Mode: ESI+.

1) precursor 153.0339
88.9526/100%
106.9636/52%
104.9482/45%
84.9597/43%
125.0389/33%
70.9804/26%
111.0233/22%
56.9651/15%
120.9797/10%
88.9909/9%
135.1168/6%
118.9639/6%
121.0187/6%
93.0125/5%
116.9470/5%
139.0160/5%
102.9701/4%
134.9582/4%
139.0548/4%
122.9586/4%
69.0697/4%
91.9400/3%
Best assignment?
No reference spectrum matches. No confident formula. Losses from the precursor: CO to 125.0389, C2H2O to 111.0233. Retention 12.2 min.

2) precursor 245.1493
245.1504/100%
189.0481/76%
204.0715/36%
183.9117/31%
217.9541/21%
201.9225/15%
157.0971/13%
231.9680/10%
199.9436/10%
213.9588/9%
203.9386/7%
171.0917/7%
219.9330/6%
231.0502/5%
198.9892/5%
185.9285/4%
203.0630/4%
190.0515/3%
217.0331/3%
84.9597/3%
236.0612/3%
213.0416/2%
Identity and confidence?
Tentative composition C11H21N2O4+. This spectrum alone may not be enough to confirm it. Some main peaks are unassigned, so the spectrum may be mixed. Retention 12.2 min.

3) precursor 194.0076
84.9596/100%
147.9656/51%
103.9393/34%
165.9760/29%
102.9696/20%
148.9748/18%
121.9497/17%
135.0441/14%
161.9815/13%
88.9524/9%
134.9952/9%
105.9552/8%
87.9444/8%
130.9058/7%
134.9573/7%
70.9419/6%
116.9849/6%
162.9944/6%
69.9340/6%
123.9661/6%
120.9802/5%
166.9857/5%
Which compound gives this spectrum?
Reads as inorganic or metal-containing ion. Retention 12.2 min.

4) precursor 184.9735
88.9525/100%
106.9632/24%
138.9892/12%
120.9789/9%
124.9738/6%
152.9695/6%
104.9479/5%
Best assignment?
Reads as inorganic or metal-containing ion. Retention 12.2 min.

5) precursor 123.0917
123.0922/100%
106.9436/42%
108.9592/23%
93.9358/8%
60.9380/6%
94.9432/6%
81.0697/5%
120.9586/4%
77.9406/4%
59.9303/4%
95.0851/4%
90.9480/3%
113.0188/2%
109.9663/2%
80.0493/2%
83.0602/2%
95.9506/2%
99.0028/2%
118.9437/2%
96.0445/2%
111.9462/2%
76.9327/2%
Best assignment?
Tentative composition C7H11N2+. This spectrum alone may not be enough to confirm it. Retention 12.2 min.

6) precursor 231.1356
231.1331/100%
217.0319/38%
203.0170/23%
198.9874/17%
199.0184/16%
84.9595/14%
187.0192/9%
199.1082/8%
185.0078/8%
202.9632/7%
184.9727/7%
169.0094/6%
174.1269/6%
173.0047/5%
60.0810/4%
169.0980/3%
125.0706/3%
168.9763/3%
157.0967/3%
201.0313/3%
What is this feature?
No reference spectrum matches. No confident formula. Losses from the precursor: CH4O to 199.1082. Retention 12.2 min.

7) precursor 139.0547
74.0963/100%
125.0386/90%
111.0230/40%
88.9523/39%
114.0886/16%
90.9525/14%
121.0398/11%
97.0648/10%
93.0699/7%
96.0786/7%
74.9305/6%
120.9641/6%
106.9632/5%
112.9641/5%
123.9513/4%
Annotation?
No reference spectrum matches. No confident formula. Losses from the precursor: C2H4 to 111.0230. Retention 12.2 min.

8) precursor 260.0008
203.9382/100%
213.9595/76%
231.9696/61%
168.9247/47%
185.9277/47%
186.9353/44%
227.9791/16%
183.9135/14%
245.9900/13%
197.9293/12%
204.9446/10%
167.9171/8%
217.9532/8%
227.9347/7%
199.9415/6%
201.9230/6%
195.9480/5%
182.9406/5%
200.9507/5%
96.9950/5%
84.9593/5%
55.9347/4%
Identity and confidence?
Reads as inorganic or metal-containing ion. Retention 12.2 min.

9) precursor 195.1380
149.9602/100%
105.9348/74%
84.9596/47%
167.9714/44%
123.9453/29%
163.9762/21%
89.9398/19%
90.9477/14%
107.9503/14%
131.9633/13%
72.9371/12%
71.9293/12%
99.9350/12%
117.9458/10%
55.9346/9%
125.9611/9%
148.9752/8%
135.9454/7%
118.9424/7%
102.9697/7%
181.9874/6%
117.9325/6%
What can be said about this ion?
Reads as inorganic or metal-containing ion. Retention 12.2 min.

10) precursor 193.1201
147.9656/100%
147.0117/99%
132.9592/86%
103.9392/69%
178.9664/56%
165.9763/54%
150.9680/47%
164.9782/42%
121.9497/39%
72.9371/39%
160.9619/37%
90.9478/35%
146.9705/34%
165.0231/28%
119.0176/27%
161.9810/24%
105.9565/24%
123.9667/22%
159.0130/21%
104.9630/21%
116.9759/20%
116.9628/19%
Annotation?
Reads as inorganic or metal-containing ion. Retention 12.2 min.

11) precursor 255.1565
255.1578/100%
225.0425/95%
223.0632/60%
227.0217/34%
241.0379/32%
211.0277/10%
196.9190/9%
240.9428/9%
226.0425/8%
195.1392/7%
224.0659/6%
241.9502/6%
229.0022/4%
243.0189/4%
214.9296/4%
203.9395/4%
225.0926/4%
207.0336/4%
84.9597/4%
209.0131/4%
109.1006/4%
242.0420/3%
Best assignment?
Reads as siloxane background ion. Retention 12.3 min.

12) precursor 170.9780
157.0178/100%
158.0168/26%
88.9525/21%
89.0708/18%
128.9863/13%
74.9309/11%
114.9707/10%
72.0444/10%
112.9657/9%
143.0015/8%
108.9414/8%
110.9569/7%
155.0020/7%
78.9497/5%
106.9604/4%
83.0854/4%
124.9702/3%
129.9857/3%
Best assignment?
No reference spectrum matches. No confident formula. Retention 12.3 min.

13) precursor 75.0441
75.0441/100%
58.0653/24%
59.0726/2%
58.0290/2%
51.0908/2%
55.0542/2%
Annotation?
C3H7O2+; most likely C3H6O2 as [M+H]+. No structure assigned. Retention 12.2 min.

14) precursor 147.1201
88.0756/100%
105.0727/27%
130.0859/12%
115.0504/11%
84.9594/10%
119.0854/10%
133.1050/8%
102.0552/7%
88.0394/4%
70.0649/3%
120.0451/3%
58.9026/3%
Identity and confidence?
Tentative composition C8H19S+. Some main peaks are unassigned, so the spectrum may be mixed. Retention 12.2 min.

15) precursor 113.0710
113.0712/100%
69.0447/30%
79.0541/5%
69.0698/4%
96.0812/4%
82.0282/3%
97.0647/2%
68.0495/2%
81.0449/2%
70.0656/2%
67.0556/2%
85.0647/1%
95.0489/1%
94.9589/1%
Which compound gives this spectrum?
C5H9N2O+; most likely C5H8N2O as [M+H]+. No structure assigned. Retention 12.2 min.
Chance of each structure for C5H8N2O [M+H]+: OCCn1ccnc1 32% | morpholine-4-carbonitrile, N#CN1CCOCC1 4% | none of these 64%
Assigned peaks: 113.0712 C5H9N2O+ precursor | 82.0282 C4H4NO+ (loss of CH5N) | 81.0449 C4H5N2+ (loss of CH4O) | 70.0656 C4H8N+ (loss of HNCO) | 69.0447 C3H5N2+ (loss of C2H4O) | 68.0495 C4H6N+ (loss of CH3NO)

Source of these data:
Organism or sample type: Mus musculus
Acquired on: Q Exactive HF
Sample metadata: material: pancreatic islets
Dataset: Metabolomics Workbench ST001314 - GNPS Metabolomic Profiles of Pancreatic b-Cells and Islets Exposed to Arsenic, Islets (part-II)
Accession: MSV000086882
